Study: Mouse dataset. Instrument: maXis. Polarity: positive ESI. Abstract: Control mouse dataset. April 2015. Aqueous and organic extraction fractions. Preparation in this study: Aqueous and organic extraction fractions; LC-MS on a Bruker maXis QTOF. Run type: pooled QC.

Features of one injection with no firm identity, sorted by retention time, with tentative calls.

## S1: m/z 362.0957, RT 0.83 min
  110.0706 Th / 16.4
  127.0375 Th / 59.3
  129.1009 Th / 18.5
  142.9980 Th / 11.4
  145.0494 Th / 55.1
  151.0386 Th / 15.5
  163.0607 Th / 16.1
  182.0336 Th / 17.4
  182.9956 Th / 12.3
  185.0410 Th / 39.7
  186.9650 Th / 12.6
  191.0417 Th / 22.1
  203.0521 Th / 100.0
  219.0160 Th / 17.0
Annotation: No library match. Formula: undetermined. Losses from the precursor: C6H12O6 to 182.0336.

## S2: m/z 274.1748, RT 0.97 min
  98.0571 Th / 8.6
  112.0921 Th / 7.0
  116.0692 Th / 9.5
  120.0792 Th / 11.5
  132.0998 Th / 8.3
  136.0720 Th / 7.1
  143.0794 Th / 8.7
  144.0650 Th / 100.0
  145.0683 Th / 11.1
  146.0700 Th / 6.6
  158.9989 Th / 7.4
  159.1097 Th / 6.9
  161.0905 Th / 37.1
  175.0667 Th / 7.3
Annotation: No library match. Candidate ion formulas, none certain: C12H24N3O4+ (score 0.10, explains 54%). Small ions: 161.0905 C6H13N2O3+, 144.0650 C6H10NO3+, 116.0692 C5H10NO2+.

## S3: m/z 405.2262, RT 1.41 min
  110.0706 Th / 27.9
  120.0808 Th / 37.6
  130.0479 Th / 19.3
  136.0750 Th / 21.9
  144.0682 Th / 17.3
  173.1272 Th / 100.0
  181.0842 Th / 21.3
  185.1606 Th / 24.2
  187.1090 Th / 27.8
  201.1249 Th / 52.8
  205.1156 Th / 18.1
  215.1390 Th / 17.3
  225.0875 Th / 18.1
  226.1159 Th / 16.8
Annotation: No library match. Formula: undetermined. Small ions: 120.0808 C8H10N+. Often a marker: 120.0808 (phenylalanine immonium); isomers are possible.

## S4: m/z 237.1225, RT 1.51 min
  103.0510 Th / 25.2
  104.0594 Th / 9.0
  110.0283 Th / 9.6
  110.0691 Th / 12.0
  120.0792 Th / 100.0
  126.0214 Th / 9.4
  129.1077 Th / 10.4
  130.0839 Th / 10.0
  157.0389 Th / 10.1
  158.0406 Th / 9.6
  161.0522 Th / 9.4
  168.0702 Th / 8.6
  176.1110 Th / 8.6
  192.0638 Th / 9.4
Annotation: Likely formula C12H16N2O3 ([M+H]+, ion C12H17N2O3+). (p = 0.79).
Peak assignments: 120.0792 C8H10N+; 157.0389 C9H5N2O+ (loss of C3H12O2); 192.0638 C10H10NO3+ (loss of C2H7N)

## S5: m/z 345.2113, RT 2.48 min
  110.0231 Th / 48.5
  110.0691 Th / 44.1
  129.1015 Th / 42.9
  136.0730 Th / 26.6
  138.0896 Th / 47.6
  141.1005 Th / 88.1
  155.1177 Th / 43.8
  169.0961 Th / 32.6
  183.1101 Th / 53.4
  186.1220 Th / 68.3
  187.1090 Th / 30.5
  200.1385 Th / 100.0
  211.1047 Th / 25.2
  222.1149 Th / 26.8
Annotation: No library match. Formula: undetermined. Small ions: 155.1177 C8H15N2O+, 110.0231 C5H4NO2+.

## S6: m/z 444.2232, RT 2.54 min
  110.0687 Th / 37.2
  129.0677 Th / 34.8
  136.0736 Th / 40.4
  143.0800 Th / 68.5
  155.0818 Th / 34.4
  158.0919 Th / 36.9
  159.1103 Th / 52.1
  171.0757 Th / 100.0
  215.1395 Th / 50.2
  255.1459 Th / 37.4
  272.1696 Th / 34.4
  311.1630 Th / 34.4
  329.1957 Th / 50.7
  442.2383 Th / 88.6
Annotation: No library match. Formula: undetermined.

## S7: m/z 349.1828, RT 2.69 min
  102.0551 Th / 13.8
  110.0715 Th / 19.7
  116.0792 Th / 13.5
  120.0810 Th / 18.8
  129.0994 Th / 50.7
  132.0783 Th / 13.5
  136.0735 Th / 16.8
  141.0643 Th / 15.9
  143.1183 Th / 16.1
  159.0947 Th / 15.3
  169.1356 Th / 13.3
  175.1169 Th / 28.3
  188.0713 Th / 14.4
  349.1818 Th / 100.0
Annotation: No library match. Formula: undetermined. Small ions: 120.0810 C8H10N+, 102.0551 C4H8NO2+. Often a marker: 120.0810 (phenylalanine immonium); isomers are possible.

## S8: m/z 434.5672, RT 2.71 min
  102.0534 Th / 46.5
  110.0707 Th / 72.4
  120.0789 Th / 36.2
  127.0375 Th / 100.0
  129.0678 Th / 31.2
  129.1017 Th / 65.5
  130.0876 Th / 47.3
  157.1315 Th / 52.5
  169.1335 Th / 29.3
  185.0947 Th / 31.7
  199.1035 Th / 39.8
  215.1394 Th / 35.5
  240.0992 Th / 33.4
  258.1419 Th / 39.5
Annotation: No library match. Formula: undetermined. Small ions: 169.1335 C9H17N2O+.
